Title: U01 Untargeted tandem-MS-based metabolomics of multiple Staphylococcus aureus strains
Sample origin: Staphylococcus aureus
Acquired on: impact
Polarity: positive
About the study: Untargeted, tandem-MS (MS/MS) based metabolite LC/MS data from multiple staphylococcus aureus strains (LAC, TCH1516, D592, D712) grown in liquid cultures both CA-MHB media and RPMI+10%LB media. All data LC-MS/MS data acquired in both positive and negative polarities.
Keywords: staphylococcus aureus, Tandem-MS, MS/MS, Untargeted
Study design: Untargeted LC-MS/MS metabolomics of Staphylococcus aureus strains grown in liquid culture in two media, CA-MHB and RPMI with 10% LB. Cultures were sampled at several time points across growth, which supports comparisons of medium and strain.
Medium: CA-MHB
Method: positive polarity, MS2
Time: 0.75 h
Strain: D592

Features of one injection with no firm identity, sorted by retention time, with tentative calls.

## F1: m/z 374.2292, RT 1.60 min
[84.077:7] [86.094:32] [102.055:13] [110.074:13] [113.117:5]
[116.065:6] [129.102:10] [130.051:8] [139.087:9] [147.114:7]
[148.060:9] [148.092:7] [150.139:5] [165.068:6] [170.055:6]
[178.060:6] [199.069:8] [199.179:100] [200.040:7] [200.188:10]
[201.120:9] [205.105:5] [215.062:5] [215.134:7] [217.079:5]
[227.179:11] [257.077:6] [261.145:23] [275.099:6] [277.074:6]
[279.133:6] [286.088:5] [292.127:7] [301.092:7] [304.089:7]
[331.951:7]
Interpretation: Likely formula C17H31N3O6 ([M+H]+, ion C17H32N3O6+).
Structure candidates for C17H31N3O6 [M+H]+, most likely first: Leu-Leu-Glu, CC(C)CC(N)C(=O)NC(CC(C)C)C(=O)NC(CCC(=O)O)C(=O)O, p=0.14; Ile-Ile-Glu, CCC(C)C(N)C(=O)NC(C(=O)NC(CCC(=O)O)C(=O)O)C(C)CC, p=0.12; Leu-Ile-Glu, CCC(C)C(NC(=O)C(N)CC(C)C)C(=O)NC(CCC(=O)O)C(=O)O, p=0.12; Ile-Leu-Glu, CCC(C)C(N)C(=O)NC(CC(C)C)C(=O)NC(CCC(=O)O)C(=O)O, p=0.11; other, p=0.51

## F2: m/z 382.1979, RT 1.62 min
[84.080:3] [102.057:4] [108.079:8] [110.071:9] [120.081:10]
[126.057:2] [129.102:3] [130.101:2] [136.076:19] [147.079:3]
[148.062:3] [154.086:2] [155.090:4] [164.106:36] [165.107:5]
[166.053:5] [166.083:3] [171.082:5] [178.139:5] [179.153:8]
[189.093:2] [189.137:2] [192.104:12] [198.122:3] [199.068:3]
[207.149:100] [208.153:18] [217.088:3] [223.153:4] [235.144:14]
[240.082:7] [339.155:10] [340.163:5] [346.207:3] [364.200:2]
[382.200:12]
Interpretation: Peaks explained: 207.149 C12H19N2O+, 164.106 C10H14NO+, 136.076 C8H10NO+. Tentative composition C18H28N3O6+.

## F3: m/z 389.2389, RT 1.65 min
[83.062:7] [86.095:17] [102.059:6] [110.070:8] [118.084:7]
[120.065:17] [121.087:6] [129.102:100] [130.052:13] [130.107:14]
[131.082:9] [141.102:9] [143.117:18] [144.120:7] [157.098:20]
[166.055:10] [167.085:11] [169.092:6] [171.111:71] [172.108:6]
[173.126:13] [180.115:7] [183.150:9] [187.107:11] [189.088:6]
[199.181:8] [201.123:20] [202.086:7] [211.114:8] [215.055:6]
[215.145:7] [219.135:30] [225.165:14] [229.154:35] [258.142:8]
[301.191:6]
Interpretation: Likely formula C17H32N4O6 ([M+H]+, ion C17H33N4O6+). A better scan would help confirm this.

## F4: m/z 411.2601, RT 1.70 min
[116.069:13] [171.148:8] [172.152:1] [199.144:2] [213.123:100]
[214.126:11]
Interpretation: Fragment formulas: 213.123 C10H17N2O3+, 116.069 C5H10NO2+. [M+H]+ of C20H34N4O5; probably CC(C)C(N)C(=O)NC(C(=O)N1CCCC1C(=O)N1CCCC1C(=O)O)C(C)C or a near isomer.
Structure candidates for C20H34N4O5 [M+H]+, most likely first: CC(C)C(N)C(=O)NC(C(=O)N1CCCC1C(=O)N1CCCC1C(=O)O)C(C)C, p=0.78; other, p=0.22

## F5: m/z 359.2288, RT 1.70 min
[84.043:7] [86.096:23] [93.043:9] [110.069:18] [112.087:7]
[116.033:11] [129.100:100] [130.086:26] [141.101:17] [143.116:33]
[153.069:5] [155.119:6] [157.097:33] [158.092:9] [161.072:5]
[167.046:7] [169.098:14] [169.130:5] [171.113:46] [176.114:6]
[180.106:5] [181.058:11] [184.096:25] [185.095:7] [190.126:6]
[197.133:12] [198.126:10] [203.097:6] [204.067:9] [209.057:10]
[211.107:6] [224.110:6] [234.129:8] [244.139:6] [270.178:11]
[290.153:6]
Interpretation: Tentative composition C16H31N4O5+. A better scan would help confirm this.

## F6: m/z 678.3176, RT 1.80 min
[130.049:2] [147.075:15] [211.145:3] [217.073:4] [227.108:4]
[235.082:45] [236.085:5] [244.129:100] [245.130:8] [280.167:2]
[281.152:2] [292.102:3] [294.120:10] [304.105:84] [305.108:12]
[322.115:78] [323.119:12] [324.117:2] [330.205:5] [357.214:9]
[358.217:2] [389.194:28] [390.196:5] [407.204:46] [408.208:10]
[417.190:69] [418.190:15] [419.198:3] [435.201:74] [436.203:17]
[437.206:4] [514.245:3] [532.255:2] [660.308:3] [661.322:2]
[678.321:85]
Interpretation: Tentative composition C29H44N9O10+.

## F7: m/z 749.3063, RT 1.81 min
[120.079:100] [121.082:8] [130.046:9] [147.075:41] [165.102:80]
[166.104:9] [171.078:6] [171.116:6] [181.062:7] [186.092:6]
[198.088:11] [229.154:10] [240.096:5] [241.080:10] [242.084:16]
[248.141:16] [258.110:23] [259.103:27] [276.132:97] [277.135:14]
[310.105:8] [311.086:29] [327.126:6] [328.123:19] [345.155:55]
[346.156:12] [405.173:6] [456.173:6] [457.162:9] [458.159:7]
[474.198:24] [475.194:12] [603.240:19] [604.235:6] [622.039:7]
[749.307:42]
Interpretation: Peaks explained: 276.132 C14H18N3O3+, 165.102 C9H13N2O+, 147.075 C5H11N2O3+, 120.079 C8H10N+. Tentative composition C32H45N8O13+.
Structure candidates for C32H44N8O13 [M+H]+, most likely first: C=C(NC(=O)C(CCC(N)=O)NC(=O)C(N)Cc1ccccc1)C(=O)NC(CCC(=O)O)C(=O)NC(CCC(=O)O)C(=O)NC(CCC(N)=O)C(=O)O (in silico), p=0.12; other, p=0.88

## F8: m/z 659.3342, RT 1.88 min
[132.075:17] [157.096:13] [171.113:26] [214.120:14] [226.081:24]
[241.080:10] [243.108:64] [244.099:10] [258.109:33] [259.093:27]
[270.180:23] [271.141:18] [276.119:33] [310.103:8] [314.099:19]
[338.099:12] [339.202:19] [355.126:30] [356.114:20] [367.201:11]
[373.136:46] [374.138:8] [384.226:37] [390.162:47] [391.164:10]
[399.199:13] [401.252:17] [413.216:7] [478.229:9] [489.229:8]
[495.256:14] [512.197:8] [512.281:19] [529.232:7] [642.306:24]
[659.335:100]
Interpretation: Neutral losses: NH3 to 642.306. Peaks explained: 384.226 C22H30N3O3+, 373.136 C14H21N4O8+, 171.113 C8H15N2O2+. Likely formula C27H46N8O11 ([M+H]+, ion C27H47N8O11+).
Structure candidates for C27H46N8O11 [M+H]+, most likely first: CCC(C)C(N)C(=O)NCC(=O)NC(C(=O)NC(CC(N)=O)C(=O)NC(CCC(N)=O)C(=O)NC(CCC(=O)O)C(=O)O)C(C)C (in silico), p=0.16; other, p=0.84

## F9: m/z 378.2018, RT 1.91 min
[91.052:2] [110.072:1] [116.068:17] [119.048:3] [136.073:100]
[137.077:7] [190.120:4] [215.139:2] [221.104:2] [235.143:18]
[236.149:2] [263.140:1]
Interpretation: [M+H]+ of C19H27N3O5; probably Tyr-Val-Pro, CC(C)C(NC(=O)C(N)Cc1ccc(O)cc1)C(=O)N1CCCC1C(=O)O or a near isomer. Class: Carboxylic acids and derivatives.
Structure candidates for C19H27N3O5 [M+H]+, most likely first: Tyr-Val-Pro, CC(C)C(NC(=O)C(N)Cc1ccc(O)cc1)C(=O)N1CCCC1C(=O)O, p=0.79; other, p=0.21

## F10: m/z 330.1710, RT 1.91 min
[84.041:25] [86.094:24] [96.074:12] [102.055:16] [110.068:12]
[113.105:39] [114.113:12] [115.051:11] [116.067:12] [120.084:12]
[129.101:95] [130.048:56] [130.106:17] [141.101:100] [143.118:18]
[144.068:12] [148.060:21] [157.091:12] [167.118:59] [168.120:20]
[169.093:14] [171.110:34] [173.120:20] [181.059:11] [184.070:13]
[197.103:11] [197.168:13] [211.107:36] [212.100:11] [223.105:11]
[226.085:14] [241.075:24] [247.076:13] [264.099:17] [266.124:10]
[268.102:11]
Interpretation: Fragments with one fitting formula: 143.118 C7H15N2O+, 102.055 C4H8NO2+.

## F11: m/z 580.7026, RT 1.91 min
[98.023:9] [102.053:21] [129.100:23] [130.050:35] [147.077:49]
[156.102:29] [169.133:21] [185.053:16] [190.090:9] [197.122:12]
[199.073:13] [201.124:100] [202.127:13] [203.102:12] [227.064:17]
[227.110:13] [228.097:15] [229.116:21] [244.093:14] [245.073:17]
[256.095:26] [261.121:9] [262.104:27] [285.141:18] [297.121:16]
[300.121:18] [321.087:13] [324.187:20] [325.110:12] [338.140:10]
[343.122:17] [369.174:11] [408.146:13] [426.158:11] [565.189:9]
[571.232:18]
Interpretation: Fragments with one fitting formula: 130.050 C5H8NO3+, 98.023 C4H4NO2+.

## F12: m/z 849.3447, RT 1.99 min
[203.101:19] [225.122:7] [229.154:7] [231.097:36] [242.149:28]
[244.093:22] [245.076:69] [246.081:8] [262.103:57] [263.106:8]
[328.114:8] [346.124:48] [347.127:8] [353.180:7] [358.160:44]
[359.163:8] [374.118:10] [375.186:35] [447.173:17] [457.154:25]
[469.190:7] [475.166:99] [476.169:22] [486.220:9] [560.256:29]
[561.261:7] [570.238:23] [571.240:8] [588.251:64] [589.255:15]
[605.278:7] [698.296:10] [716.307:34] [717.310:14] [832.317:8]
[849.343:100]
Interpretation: Peaks explained: 832.317 C33H50N7O18+, 242.149 C11H20N3O3+, 229.154 C11H21N2O3+, 225.122 C11H17N2O3+. Tentative composition C33H53N8O18+.

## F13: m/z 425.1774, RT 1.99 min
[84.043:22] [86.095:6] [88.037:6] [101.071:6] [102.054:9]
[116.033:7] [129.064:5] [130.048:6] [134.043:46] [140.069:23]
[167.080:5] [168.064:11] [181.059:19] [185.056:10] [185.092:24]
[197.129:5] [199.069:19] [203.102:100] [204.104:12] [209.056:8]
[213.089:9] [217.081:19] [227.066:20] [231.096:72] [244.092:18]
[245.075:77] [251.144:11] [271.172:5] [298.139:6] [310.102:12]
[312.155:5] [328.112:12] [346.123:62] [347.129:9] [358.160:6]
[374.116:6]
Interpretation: Fragments with one fitting formula: 116.033 C4H6NO3+, 102.054 C4H8NO2+, 101.071 C4H9N2O+, 86.095 C5H12N+.

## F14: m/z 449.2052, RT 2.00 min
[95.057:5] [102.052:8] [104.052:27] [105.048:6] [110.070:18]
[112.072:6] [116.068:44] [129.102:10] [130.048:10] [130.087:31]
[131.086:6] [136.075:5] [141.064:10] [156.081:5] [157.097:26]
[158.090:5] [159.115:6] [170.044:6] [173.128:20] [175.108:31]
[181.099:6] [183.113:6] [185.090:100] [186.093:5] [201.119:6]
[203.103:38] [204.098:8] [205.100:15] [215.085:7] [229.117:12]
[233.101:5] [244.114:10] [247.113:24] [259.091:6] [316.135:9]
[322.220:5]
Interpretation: Assigned ions: 203.103 C8H15N2O4+, 185.090 C8H13N2O3+, 175.108 C7H15N2O3+, 104.052 C4H10NS+. [M+H]+ of C18H32N4O7S; a weak lead is CSCCC(NC(=O)C(NC(=O)C(N)C(C)O)C(C)O)C(=O)N1CCCC1C(=O)O or something close to it.
Structure candidates for C18H32N4O7S [M+H]+, most likely first: CSCCC(NC(=O)C(NC(=O)C(N)C(C)O)C(C)O)C(=O)N1CCCC1C(=O)O, p=0.55; other, p=0.45

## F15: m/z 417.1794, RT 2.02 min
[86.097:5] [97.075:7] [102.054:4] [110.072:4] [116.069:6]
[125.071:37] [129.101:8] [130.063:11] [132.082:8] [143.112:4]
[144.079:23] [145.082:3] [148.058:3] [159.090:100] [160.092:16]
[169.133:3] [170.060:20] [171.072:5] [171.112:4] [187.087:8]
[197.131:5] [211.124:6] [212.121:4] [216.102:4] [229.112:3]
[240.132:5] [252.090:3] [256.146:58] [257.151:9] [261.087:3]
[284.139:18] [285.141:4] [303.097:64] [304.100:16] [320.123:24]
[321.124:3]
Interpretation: Fragments: 303.097 C15H15N2O5+, 159.090 C10H11N2+, 125.071 C6H9N2O+. [M+H]+ of C20H24N4O6; probably O=C(O)CC(NC(=O)C(Cc1c[nH]c2ccccc12)NC(=O)C1CCCN1)C(=O)O or a near isomer.
Structure candidates for C20H24N4O6 [M+H]+, most likely first: O=C(O)CC(NC(=O)C(Cc1c[nH]c2ccccc12)NC(=O)C1CCCN1)C(=O)O, p=0.75; other, p=0.25

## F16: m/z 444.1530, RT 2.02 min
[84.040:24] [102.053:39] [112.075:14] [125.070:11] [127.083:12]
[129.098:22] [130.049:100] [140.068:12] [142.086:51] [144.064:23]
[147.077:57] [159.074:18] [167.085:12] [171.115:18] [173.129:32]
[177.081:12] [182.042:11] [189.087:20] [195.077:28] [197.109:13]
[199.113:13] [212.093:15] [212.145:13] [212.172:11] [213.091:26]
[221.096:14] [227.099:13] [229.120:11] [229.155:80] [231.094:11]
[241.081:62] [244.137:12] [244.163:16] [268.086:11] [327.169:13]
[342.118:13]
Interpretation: Fragments with one fitting formula: 102.053 C4H8NO2+.
